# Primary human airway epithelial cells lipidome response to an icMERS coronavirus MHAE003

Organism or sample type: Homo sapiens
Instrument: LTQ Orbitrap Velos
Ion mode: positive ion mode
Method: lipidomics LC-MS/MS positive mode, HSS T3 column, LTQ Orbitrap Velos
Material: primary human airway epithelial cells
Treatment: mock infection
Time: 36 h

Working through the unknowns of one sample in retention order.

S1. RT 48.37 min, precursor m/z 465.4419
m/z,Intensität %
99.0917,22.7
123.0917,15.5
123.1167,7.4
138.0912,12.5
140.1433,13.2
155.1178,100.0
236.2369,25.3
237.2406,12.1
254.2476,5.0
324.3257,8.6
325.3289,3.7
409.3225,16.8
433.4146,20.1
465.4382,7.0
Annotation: Neutral losses: CH4O to 433.4146. Candidate ion formulas, none certain: C29H57N2O2+ 0.72. If right, neutral C29H56N2O2, [M+H]+. Under C29H57N2O2+: assigned ions: 433.4146 C28H53N2O+, 324.3257 C21H42NO+, 254.2476 C16H32NO+, 236.2369 C16H30N+, 155.1178 C8H15N2O+, 140.1433 C9H18N+, 138.0912 C8H12NO+, 123.1167 C9H15+, 123.0917 C7H11N2+, 99.0917 C5H11N2+. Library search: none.

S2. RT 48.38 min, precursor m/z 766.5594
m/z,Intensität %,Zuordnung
95.0854,17.7,C7H11+
104.1070,11.6,
109.1009,12.4,C8H13+
119.0855,10.2,C9H11+
121.1013,19.1,C9H13+
131.0852,9.7,C10H11+
184.0730,100.0,C5H15NO4P+
192.0026,21.2,
246.0885,65.4,C10H17NO4P+
339.2889,21.0,C21H39O3+
377.2685,22.9,C23H37O4+
431.2152,14.6,
526.4023,13.3,
625.5179,30.4,C34H74O7P+
Annotation: Ion formula probably C40H81NO10P+. This scan alone may not settle the call. Confidence 0.70.

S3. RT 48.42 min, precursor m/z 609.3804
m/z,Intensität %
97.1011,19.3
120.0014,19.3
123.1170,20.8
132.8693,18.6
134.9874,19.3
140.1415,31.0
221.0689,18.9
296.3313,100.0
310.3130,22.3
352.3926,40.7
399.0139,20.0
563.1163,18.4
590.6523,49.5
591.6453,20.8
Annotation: Fragments with one fitting formula: 123.1170 C9H15+, 97.1011 C7H13+. No confident formula. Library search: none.

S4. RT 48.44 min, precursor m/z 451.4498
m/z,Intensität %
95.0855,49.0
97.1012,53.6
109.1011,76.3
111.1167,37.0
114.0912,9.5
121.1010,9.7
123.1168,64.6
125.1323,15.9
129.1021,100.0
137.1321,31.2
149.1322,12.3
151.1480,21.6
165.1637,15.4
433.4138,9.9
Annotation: Fragments with one fitting formula: 165.1637 C12H21+, 151.1480 C11H19+, 149.1322 C11H17+, 125.1323 C9H17+, 123.1168 C9H15+, 121.1010 C9H13+, 111.1167 C8H15+, 109.1011 C8H13+, 97.1012 C7H13+, 95.0855 C7H11+. No confident formula. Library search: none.

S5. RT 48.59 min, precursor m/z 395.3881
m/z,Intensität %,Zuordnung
95.0855,82.2,C7H11+
97.1012,75.6,C7H13+
107.0855,30.9,C8H11+
109.1012,100.0,C8H13+
111.1168,54.3,C8H15+
112.0758,41.8,
121.1010,41.3,C9H13+
123.1168,66.5,C9H15+
125.0961,25.0,C8H13O+
137.1323,30.8,C10H17+
149.1326,33.4,C11H17+
296.3308,63.0,
297.3344,36.0,
352.3916,37.0,
Annotation: C26H51O2+; most likely C26H50O2 as [M+H]+. No structure assigned. Confidence 0.73.

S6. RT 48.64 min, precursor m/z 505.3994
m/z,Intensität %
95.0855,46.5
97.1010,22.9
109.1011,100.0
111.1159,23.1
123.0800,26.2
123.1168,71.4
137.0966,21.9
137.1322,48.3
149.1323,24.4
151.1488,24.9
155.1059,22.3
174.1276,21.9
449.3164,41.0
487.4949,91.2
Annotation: Fragments with one fitting formula: 174.1276 C12H16N+, 151.1488 C11H19+, 149.1323 C11H17+, 137.1322 C10H17+, 123.1168 C9H15+, 111.1159 C8H15+, 109.1011 C8H13+, 97.1010 C7H13+, 95.0855 C7H11+. No confident formula. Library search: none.

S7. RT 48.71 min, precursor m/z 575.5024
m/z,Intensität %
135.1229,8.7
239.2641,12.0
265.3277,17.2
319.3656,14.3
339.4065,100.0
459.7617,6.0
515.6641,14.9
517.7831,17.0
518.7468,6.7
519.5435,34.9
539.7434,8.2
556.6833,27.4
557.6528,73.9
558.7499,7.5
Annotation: The ion is C37H67O4+. This scan alone may not settle the call. Much of the strong signal is not assigned to this ion.

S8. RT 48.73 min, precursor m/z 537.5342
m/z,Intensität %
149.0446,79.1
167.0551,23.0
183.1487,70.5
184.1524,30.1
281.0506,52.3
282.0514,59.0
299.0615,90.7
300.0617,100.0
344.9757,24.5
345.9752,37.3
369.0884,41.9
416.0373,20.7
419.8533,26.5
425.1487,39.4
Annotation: No confident formula. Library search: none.

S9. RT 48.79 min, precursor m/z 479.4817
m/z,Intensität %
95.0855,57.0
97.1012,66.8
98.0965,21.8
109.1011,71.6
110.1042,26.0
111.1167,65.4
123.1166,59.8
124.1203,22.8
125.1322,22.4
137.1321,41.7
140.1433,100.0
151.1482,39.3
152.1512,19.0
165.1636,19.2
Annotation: Fragments with one fitting formula: 165.1636 C12H21+, 151.1482 C11H19+, 140.1433 C9H18N+, 137.1321 C10H17+, 125.1322 C9H17+, 123.1166 C9H15+, 111.1167 C8H15+, 109.1011 C8H13+, 98.0965 C6H12N+, 97.1012 C7H13+, 95.0855 C7H11+. No confident formula. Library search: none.

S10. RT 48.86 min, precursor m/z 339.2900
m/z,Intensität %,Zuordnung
93.0699,2.6,C7H9+
95.0856,13.9,C7H11+
97.1012,10.8,C7H13+
107.0856,3.6,C8H11+
109.1012,8.9,C8H13+
111.1169,4.7,C8H15+
121.1011,8.2,C9H13+
123.1168,3.5,C9H15+
135.1168,8.5,C10H15+
149.1324,5.7,C11H17+
163.1482,2.8,C12H19+
247.2419,3.7,C18H31+ (loss of C3H8O3)
265.2526,5.5,C18H33O+ (loss of C3H6O2)
339.2896,100.0,C21H39O3+ precursor
Annotation: C21H39O3+; most likely C21H40O4 as [M+H-H2O]+. No structure assigned. Confidence 0.84.

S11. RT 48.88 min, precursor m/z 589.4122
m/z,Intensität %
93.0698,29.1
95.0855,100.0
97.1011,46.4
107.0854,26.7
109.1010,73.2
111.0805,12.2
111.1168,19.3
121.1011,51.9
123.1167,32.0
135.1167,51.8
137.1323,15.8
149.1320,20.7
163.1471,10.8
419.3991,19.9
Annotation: Fragments with one fitting formula: 137.1323 C10H17+, 135.1167 C10H15+, 123.1167 C9H15+, 121.1011 C9H13+, 111.1168 C8H15+, 109.1010 C8H13+, 107.0854 C8H11+, 97.1011 C7H13+, 95.0855 C7H11+, 93.0698 C7H9+. Candidate ion formulas, none certain: C35H57O7+ 0.09. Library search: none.

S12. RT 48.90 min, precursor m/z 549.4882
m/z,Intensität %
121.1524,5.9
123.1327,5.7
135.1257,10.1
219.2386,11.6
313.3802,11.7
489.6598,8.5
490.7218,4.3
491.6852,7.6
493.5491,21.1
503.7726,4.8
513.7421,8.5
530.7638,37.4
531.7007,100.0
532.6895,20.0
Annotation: The ion is C35H65O4+. This scan alone may not settle the call.

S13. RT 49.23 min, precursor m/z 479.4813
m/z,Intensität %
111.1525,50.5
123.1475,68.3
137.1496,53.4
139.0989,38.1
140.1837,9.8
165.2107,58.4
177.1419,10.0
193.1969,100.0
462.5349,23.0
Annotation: Ion formula probably C32H63O2+. This scan alone may not settle the call. Much of the strong signal is not assigned to this ion.

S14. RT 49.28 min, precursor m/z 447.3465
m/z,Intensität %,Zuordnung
121.0283,8.8,C7H5O2+
149.0231,21.1,C8H5O3+
149.0596,100.0,C9H9O2+
161.0958,10.1,C11H13O+
166.0862,2.6,
179.1064,25.5,C11H15O2+
429.3725,14.1,
Annotation: Ion formula probably C28H47O4+. Confidence 0.84.

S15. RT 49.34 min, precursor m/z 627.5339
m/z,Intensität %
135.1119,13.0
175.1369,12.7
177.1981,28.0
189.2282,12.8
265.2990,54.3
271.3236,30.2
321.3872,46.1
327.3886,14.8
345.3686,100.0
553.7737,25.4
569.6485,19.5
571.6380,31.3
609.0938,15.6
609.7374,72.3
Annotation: Ion formula probably C41H71O4+.

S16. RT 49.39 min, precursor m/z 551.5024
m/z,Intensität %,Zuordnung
95.0856,46.4,C7H11+
97.1012,13.9,C7H13+
109.1012,29.1,C8H13+
111.1169,4.9,C8H15+
123.1168,19.2,C9H15+
125.1325,3.1,C9H17+
137.1323,7.9,C10H17+
151.1478,4.4,C11H19+
165.1636,2.2,C12H21+
221.2261,4.2,C16H29+
239.2367,25.1,C16H31O+
439.2032,6.9,
495.2646,8.0,
551.5031,100.0,C35H67O4+ precursor
Annotation: The ion is C35H67O4+. Class: Glycerolipids. Confidence 1.00.

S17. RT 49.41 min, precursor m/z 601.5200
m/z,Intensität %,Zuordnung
91.0542,12.8,C7H7+
93.0699,34.1,C7H9+
95.0855,100.0,C7H11+
97.0649,12.8,C6H9O+
97.1011,33.6,C7H13+
107.0855,30.4,C8H11+
109.1012,59.4,C8H13+
119.0853,12.6,C9H11+
121.1011,45.4,C9H13+
123.1168,23.1,C9H15+
133.1011,17.5,C10H13+
135.1166,28.6,C10H15+
149.1321,13.9,C11H17+
339.2898,14.0,C21H39O3+
Annotation: C39H69O4+; most likely C39H70O5 as [M+H-H2O]+. No structure assigned. Confidence 0.81.

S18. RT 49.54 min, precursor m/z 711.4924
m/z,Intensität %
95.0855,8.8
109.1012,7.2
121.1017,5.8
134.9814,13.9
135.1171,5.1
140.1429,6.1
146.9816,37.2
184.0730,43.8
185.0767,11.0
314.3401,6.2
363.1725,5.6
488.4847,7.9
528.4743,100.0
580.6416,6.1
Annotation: Fragments with one fitting formula: 140.1429 C9H18N+, 135.1171 C10H15+, 121.1017 C9H13+, 109.1012 C8H13+, 95.0855 C7H11+. No confident formula. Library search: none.

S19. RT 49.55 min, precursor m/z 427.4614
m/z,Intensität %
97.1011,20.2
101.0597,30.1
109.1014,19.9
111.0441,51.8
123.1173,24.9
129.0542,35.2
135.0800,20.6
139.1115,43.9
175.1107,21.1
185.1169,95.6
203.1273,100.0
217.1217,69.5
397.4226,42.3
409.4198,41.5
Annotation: Fragments with one fitting formula: 123.1173 C9H15+, 109.1014 C8H13+, 97.1011 C7H13+. No confident formula. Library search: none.

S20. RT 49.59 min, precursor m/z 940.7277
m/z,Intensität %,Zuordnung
227.2004,96.8,C14H27O2+
255.2317,38.5,C16H31O2+
283.2632,100.0,C18H35O2+
Annotation: Tentatively CCCCCCCCCCCCCCCC(=O)OCCOCCOCCOCCOCCOCCOCCOCCOCCOCCOCCOC(=O)CCCCCCCCCCC or a related isomer (C50H98O14, [M+NH4]+). Class: Glycerolipids. Confidence 0.63.
Structure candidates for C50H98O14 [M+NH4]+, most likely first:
- 0.63 CCCCCCCCCCCCCCCC(=O)OCCOCCOCCOCCOCCOCCOCCOCCOCCOCCOCCOC(=O)CCCCCCCCCCC
- 0.37 something else

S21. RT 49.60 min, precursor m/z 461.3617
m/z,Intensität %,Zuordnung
95.0856,13.3,C7H11+
97.1011,13.2,C7H13+
109.1014,21.1,C8H13+
111.1170,6.9,C8H15+
121.1011,8.7,C9H13+
123.1165,24.7,C9H15+
135.0801,17.9,C9H11O+
137.1319,9.6,C10H17+
149.0231,100.0,C8H5O3+
149.0594,18.2,C9H9O2+
149.1326,8.5,C11H17+
191.1790,7.1,C14H23+
403.4046,15.0,
443.4377,13.3,
Annotation: Ion formula probably C29H49O4+. Confidence 0.57.
Structure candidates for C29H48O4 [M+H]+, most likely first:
- 0.14 1-O-decyl 2-O-undecyl benzene-1,2-dicarboxylate, CCCCCCCCCCCOC(=O)c1ccccc1C(=O)OCCCCCCCCCC
- 0.03 1-O-decyl 2-O-(9-methyldecyl) benzene-1,2-dicarboxylate, CCCCCCCCCCOC(=O)c1ccccc1C(=O)OCCCCCCCCC(C)C
- 0.83 something else

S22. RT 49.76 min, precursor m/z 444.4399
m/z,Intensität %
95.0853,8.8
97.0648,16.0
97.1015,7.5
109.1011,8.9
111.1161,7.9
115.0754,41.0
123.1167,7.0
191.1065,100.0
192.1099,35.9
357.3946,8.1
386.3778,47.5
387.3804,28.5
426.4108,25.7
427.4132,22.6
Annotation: Ion formula probably C27H58NO3+.

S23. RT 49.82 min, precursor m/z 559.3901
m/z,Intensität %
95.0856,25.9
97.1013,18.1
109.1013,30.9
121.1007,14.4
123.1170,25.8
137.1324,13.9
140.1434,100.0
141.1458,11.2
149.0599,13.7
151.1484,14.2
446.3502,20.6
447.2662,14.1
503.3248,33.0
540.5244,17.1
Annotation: Fragments with one fitting formula: 151.1484 C11H19+, 140.1434 C9H18N+, 137.1324 C10H17+, 123.1170 C9H15+, 109.1013 C8H13+, 97.1013 C7H13+, 95.0856 C7H11+. No confident formula. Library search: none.

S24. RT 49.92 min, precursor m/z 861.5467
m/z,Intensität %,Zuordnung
95.0856,3.0,
109.1008,3.8,
184.0729,27.7,
265.0081,4.1,C6H11NaO8P+
283.0186,100.0,C6H13NaO9P+
284.0220,31.6,
285.0229,17.7,
300.3396,2.6,
340.3553,2.8,
577.5228,3.9,
578.5220,7.0,
579.5243,19.8,
601.5056,4.2,
661.4351,3.7,
Annotation: Ion formula probably C43H83NaO13P+. Class: Glycerophospholipids. Confidence 0.66.

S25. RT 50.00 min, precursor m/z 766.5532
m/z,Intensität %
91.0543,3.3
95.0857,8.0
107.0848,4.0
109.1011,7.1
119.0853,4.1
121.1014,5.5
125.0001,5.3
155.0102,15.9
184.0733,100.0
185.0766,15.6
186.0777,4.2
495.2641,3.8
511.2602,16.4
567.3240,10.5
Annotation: Fragments with one fitting formula: 121.1014 C9H13+, 109.1011 C8H13+, 95.0857 C7H11+. No confident formula. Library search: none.

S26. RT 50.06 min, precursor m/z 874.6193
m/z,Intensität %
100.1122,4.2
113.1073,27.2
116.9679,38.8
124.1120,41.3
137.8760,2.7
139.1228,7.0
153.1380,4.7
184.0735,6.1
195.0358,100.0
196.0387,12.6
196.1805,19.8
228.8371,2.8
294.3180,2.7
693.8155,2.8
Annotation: Fragments with one fitting formula: 139.1228 C8H15N2+, 124.1120 C8H14N+, 113.1073 C6H13N2+. No confident formula. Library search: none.

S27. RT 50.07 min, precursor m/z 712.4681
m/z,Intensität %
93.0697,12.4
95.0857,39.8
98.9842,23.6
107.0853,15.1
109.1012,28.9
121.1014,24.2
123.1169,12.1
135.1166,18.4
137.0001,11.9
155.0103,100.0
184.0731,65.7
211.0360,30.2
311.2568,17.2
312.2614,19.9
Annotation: Fragments with one fitting formula: 135.1166 C10H15+, 123.1169 C9H15+, 121.1014 C9H13+, 109.1012 C8H13+, 107.0853 C8H11+, 95.0857 C7H11+, 93.0697 C7H9+. No confident formula. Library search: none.

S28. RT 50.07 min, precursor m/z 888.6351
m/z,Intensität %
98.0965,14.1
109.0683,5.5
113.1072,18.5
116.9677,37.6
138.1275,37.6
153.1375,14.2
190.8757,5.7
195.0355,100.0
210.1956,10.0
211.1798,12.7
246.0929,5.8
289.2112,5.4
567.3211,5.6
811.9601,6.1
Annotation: Fragments with one fitting formula: 138.1275 C9H16N+, 113.1072 C6H13N2+, 98.0965 C6H12N+. No confident formula. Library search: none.

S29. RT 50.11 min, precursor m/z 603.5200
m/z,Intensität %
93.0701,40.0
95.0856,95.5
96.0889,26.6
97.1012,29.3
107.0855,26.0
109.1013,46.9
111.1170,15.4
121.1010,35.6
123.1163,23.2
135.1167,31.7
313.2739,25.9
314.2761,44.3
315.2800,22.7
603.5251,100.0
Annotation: Fragments with one fitting formula: 135.1167 C10H15+, 121.1010 C9H13+, 111.1170 C8H15+, 109.1013 C8H13+, 107.0855 C8H11+, 97.1012 C7H13+, 95.0856 C7H11+, 93.0701 C7H9+. No confident formula. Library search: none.
